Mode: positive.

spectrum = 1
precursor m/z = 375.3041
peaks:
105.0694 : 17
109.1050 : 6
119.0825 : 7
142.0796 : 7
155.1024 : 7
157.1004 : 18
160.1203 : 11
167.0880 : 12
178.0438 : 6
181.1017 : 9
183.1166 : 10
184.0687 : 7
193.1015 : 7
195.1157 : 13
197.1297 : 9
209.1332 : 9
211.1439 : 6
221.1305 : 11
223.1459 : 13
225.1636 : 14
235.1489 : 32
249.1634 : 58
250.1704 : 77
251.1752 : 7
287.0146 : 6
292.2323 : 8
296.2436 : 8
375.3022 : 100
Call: Best ion formula, uncertain: C28H39+. RT 444 s.

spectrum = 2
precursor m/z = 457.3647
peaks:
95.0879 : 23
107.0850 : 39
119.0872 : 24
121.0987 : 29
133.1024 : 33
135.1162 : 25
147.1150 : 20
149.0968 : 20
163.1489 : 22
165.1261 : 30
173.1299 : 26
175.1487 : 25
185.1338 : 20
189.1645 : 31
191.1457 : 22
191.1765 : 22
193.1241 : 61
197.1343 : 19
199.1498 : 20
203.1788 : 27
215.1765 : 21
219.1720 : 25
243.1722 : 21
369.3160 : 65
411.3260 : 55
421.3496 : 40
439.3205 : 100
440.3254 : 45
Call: Best ion formula, uncertain: C30H49O3+. A better scan would help confirm this. RT 447 s.

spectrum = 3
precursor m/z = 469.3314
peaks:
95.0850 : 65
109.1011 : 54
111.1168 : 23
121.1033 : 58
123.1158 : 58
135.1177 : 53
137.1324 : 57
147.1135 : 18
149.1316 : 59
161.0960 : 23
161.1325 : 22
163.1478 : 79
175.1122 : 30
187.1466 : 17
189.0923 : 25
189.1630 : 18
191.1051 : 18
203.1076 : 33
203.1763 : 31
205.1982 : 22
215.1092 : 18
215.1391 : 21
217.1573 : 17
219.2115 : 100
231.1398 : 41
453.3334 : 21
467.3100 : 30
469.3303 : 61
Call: Ion C30H45O4+, likely [M+H]+ of C30H44O4; structure open. A better scan would help confirm this. RT 450 s.

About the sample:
Organism or sample type: Atta texana
Acquired on: maXis
Run details: setting: trash location TB; method: C18 reversed phase LC, maXis Q-TOF, ESI positive; extract: dichloromethane-methanol (2:1); material: ant trash material
Dataset: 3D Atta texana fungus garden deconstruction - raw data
